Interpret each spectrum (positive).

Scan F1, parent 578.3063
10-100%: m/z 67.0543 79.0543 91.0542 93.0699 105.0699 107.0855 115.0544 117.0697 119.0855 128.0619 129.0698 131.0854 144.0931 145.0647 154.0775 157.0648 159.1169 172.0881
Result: Ion formula probably C29H44N3O9+. This scan alone may not settle the call.
Possible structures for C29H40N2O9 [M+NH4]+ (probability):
  Herbimycin C, COC1C=CC=C(C)C(=O)NC2=CC(=O)C=C(C2=O)C(OC)C(C)CC(OC)C(O)C(C)C=C(C)C1OC(N)=O, p=0.14
  Geldanamycin, COc1c(O)cc2c(O)c1C=C(C)CC(OC)C(O)C(C)C=C(C)C(OC(N)=O)C(OC)C=CC=C(C)C(=O)N2, p=0.12
  COC1C=CC=C(C)C(=O)NC2=CC(=O)C=C(C2=O)C(O)C(C)CC(OC)C(OC)C(C)C=C(C)C1OC(N)=O, p=0.03
  something else, p=0.71
Peak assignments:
  67.0543: C5H7+
  79.0543: C6H7+
  91.0542: C7H7+
  93.0699: C7H9+
  105.0699: C8H9+
  107.0855: C8H11+
  115.0544: C9H7+
  117.0697: C9H9+
  119.0855: C9H11+
  128.0619: C10H8+•
  129.0698: C10H9+
  131.0854: C10H11+
  144.0931: C11H12+•
  145.0647: C10H9O+
  154.0775: C12H10+•
  157.0648: C11H9O+
  159.1169: C12H15+
  172.0881: C12H12O+•

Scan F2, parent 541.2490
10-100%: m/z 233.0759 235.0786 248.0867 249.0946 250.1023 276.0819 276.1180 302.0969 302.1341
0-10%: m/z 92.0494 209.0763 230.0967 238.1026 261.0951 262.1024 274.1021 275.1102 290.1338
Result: Likely formula C33H33FN2O4 ([M+H]+, ion C33H34FN2O4+). Class: Pyrroles.
Possible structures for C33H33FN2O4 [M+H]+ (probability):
  atorvastatin lactone, CC(C)c1c(C(=O)Nc2ccccc2)c(-c2ccccc2)c(-c2ccc(F)cc2)n1CCC1CC(O)CC(=O)O1, p=0.30
  CC(C)c1c(C(=O)Nc2ccccc2)c(-c2ccccc2)c(-c2ccc(F)cc2)n1CCC(O)CC=CC(=O)O, p=0.23
  something else, p=0.47
Peak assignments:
  92.0494: C6H6N+
  209.0763: C15H10F+
  233.0759: C17H10F+
  235.0786: C16H10FN+•
  238.1026: C16H13FN+
  248.0867: C17H11FN+
  249.0946: C17H12FN+•
  250.1023: C17H13FN+
  262.1024: C18H13FN+
  274.1021: C19H13FN+
  276.0819: C18H11FNO+
  276.1180: C19H15FN+
  290.1338: C20H17FN+
  302.1341: C21H17FN+

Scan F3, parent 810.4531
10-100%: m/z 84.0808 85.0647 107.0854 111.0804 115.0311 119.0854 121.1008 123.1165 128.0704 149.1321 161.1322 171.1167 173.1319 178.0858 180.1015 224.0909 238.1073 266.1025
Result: Low-mass fragments fit 173.1319 C13H17+, 171.1167 C13H15+, 161.1322 C12H17+, 149.1321 C11H17+, 128.0704 C6H10NO2+, 123.1165 C9H15+, 121.1008 C9H13+, 119.0854 C9H11+, 111.0804 C7H11O+, 107.0854 C8H11+, 85.0647 C5H9O+, 84.0808 C5H10N+. Possible markers: 84.0808 (lysine or pipecolate immonium). Formula: undetermined. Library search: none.

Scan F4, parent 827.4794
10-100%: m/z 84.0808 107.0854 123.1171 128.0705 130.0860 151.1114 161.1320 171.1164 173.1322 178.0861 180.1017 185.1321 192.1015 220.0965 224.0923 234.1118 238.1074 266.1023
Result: Low-mass fragments fit 173.1322 C13H17+, 171.1164 C13H15+, 161.1320 C12H17+, 151.1114 C10H15O+, 130.0860 C6H12NO2+, 128.0705 C6H10NO2+, 123.1171 C9H15+, 107.0854 C8H11+, 84.0808 C5H10N+. Possible markers: 84.0808 (lysine or pipecolate immonium). Formula: undetermined. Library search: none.

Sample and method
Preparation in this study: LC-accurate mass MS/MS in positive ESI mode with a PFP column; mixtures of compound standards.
Method: positive ESI, PFP column
Run type: standard
Material: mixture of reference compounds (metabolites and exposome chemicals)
Title: 2022 CASMI Contest - Raw Data
